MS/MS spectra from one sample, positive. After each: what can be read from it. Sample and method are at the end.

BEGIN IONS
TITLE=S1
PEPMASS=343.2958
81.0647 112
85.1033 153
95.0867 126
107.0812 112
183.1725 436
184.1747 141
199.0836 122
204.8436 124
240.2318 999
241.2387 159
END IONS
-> The ion is C19H39N2O3+. Observed at 5.5 min.

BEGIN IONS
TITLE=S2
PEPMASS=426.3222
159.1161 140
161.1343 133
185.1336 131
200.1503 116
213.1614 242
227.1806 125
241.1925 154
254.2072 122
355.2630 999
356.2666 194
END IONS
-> [M+NH4]+ of C24H40O5; probably cholic acid, CC(CCC(=O)O)C1CCC2C3C(O)CC4CC(O)CCC4(C)C3CC(O)C12C or a near isomer. Observed at 5.5 min.

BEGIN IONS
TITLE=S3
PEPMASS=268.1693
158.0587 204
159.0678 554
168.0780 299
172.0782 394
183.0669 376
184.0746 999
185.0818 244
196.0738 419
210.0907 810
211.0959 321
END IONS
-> Tentative formulas, best first: C18H22NO+ 0.87. If right, neutral C18H21NO, [M+H]+. Observed at 5.9 min.

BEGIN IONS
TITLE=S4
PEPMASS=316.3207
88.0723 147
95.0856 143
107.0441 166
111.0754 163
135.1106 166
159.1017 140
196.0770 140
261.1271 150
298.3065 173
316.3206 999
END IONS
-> Best ion formula, uncertain: C19H42NO2+. Much of the strong signal is not assigned to this ion. Observed at 6.1 min.

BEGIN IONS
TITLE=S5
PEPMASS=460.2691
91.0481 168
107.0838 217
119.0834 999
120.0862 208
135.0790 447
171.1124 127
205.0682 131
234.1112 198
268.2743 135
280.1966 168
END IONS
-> Best ion formula, uncertain: C26H38NO6+. A better scan would help confirm this. Much of the strong signal is not assigned to this ion. Observed at 6.1 min.

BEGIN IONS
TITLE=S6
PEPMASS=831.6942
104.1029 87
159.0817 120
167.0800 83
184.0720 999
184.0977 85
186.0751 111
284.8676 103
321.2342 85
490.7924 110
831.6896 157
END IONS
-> Ion C47H96N2O7P+, likely [M+NH4]+ of C47H92NO7P; structure open. Observed at 6.4 min.
Fragment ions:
- 184.0977 C9H14NO3+
- 831.6896 C47H96N2O7P+ (precursor)

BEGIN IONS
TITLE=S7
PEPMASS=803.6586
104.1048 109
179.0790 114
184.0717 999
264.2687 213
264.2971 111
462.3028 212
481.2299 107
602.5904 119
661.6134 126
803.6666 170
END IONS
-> A weak lead: SM 40:1;O3, C45H91N2O7P, [M+H]+. A better scan would help confirm this. Observed at 6.8 min.
Fragment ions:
- 264.2687 C18H34N+
- 803.6666 C45H92N2O7P+ (precursor)

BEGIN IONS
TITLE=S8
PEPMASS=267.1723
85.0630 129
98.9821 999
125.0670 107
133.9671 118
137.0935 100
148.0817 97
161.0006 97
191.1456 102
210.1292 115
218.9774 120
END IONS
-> Best ion formula, uncertain: C12H28O4P+. Much of the strong signal is not assigned to this ion. Observed at 6.8 min.

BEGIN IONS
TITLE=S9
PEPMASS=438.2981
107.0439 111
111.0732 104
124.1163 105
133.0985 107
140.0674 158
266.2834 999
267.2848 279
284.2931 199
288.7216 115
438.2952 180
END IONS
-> Best ion formula, uncertain: C21H45NO6P+. Observed at 7.0 min.
Chance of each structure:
- 5% CCCCCCCCCCCCCCCC(O)C(COP(=O)(O)OC)NC(C)=O as [M+H]+
- 4% CCCCCCCCC=CCCCCCCCC1OCC(COP(=O)(O)O)O1 as [M+NH4]+
- 3% CCCCCCCC=CCCCCCCCCC1OCC(COP(=O)(O)O)O1 as [M+NH4]+
- 88% other
Fragment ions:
- 266.2834 C18H36N+
- 284.2931 C18H38NO+
- 438.2952 C21H45NO6P+ (precursor)

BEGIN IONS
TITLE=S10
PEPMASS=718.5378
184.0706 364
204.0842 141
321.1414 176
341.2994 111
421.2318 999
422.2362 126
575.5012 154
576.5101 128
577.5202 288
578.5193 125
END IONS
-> Best ion formula, uncertain: C39H77NO8P+. Likely class: Glycerophospholipids. Observed at 7.2 min.
Fragment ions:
- 421.2318 C20H38O7P+
- 575.5012 C37H67O4+
- 576.5101 C33H71NO4P+
- 577.5202 C37H69O4+

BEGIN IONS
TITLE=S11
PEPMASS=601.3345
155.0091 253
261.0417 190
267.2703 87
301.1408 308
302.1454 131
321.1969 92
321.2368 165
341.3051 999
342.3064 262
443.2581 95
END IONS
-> A weak lead: LPI 18:0, C27H53O12P, [M+H]+. A better scan would help confirm this. Observed at 7.3 min.
Fragment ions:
- 301.1408 C11H26O7P+
- 341.3051 C21H41O3+

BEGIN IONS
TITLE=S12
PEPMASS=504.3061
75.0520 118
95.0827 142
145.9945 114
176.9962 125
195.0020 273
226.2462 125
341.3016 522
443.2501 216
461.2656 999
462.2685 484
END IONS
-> Probably LPE 18:0, C23H48NO7P, as [M+Na]+. Observed at 7.4 min.
Fragment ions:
- 195.0020 C3H9NaO6P+
- 443.2501 C21H41NaO6P+ (loss of C2H7NO)
- 461.2656 C21H43NaO7P+ (loss of C2H5N)

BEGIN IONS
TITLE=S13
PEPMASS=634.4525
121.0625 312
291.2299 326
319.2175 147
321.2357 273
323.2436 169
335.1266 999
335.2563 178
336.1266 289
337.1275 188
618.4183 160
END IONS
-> The ion is C33H64NO10+. A better scan would help confirm this. Observed at 7.4 min.

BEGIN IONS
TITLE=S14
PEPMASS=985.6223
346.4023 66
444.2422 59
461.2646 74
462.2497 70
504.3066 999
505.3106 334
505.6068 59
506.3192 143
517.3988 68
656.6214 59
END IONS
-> Best ion formula, uncertain: C46H96N2NaO14P2+. A better scan would help confirm this. Observed at 7.4 min.

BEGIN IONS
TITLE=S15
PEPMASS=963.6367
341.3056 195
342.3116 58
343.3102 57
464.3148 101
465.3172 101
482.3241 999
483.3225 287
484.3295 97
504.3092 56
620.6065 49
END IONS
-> Best ion formula, uncertain: C46H97N2O14P2+. A better scan would help confirm this. Observed at 7.4 min.

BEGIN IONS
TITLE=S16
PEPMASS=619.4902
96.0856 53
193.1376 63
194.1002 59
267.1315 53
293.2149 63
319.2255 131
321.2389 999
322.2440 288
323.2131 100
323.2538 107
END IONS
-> Best ion formula, uncertain: C38H67O6+. A better scan would help confirm this. Much of the strong signal is not assigned to this ion. Observed at 7.7 min.

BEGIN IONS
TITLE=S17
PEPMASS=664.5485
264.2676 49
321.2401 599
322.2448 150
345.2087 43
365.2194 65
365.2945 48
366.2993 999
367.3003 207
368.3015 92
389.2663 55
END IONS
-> Best ion formula, uncertain: C40H74NO6+. A better scan would help confirm this. Observed at 7.8 min.
Fragment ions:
- 264.2676 C18H34N+
- 321.2401 C20H33O3+
- 366.2993 C22H40NO3+

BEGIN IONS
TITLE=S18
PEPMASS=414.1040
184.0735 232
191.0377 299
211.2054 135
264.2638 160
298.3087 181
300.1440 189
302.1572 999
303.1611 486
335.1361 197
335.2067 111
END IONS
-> Not annotated. Observed at 8.2 min.

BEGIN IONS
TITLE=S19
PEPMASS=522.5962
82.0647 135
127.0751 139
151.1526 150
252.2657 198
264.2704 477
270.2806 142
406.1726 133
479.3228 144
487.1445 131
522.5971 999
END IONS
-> Best ion formula, uncertain: C36H76N+. Much of the strong signal is not assigned to this ion. Observed at 8.2 min.

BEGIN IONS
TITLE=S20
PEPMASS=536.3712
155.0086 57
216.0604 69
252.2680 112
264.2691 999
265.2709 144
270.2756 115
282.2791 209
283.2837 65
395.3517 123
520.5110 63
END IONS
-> Best ion formula, uncertain: C27H55NO7P+. Observed at 8.3 min.
Fragment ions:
- 252.2680 C17H34N+
- 264.2691 C18H34N+
- 282.2791 C18H36NO+
- 395.3517 C25H47O3+

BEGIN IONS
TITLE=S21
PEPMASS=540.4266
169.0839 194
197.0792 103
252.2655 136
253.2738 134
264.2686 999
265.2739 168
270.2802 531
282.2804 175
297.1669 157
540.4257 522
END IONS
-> Best ion formula, uncertain: C31H58NO6+. A better scan would help confirm this. Observed at 8.4 min.
Fragment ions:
- 264.2686 C18H34N+
- 270.2802 C17H36NO+
- 282.2804 C18H36NO+
- 540.4257 C31H58NO6+ (precursor)

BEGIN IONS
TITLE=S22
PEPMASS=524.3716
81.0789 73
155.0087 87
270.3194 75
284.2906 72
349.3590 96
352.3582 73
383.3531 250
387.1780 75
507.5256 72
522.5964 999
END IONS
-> Best ion formula, uncertain: C26H55NO7P+. Much of the strong signal is not assigned to this ion. Observed at 8.5 min.

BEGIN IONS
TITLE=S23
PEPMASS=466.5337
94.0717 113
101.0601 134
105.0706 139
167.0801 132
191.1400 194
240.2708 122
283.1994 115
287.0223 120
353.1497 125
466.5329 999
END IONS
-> Best ion formula, uncertain: C32H68N+. Much of the strong signal is not assigned to this ion. Observed at 8.6 min.

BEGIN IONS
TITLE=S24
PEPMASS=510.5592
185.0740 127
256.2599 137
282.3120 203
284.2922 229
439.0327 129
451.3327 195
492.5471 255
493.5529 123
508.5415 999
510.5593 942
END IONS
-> Best ion formula, uncertain: C34H72NO+. A better scan would help confirm this. Observed at 8.6 min.

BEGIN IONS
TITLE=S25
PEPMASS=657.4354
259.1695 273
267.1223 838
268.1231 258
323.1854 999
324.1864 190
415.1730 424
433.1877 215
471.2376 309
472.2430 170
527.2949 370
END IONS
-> [M+H]+ of C39H60O8; a weak lead is CC(C)(C)c1cc(CCC(=O)OCC(CO)(CO)COC(=O)CCc2cc(C(C)(C)C)c(O)c(C(C)(C)C)c2)cc(C(C)(C)C)c1O or something close to it. Likely class: Benzene and substituted derivatives. Observed at 8.6 min.
Chance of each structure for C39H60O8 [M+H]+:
- 41% CC(C)(C)c1cc(CCC(=O)OCC(CO)(CO)COC(=O)CCc2cc(C(C)(C)C)c(O)c(C(C)(C)C)c2)cc(C(C)(C)C)c1O
- 7% CC(C)(C)c1cc(CCC(=O)OCC(C)(COC(=O)CCc2cc(C(C)(C)C)c(O)c(C(C)(C)C)c2)C(O)O)cc(C(C)(C)C)c1O
- 52% other
Fragment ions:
- 259.1695 C17H23O2+
- 267.1223 C14H19O5+
- 323.1854 C18H27O5+
- 415.1730 C23H27O7+
- 433.1877 C23H29O8+
- 471.2376 C27H35O7+
- 472.2430 C27H36O7+•

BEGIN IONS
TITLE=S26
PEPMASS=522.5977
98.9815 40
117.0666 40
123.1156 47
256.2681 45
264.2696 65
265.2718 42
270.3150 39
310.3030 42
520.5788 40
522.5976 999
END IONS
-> Best ion formula, uncertain: C36H76N+. Observed at 8.7 min.

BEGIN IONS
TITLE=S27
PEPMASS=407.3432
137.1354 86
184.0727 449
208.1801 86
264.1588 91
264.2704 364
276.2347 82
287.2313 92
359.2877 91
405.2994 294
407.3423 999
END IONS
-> Unassigned. Observed at 8.7 min.

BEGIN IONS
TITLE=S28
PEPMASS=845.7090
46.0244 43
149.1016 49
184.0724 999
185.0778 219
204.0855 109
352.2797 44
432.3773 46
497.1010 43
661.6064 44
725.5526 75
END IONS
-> Ion C48H98N2O7P+, likely [M+NH4]+ of C48H94NO7P; structure open. Likely class: Glycerophospholipids. Observed at 8.9 min.

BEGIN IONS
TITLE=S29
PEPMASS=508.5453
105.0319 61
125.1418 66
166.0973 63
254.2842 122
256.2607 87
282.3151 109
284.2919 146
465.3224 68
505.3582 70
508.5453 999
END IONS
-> Best ion formula, uncertain: C34H70NO+. Observed at 9.0 min.

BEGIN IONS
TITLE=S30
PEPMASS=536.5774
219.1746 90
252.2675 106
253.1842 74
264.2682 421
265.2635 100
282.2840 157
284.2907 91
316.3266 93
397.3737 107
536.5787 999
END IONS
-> Best ion formula, uncertain: C36H74NO+. A better scan would help confirm this. Observed at 9.1 min.

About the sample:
Study organism: Pseudomonas aeruginosa group
MS platform: maXis
Health: cystic fibrosis
Setting: pH 8.5
Material: sputum culture in artificial CF medium
Dataset: WinCF pH Experiments
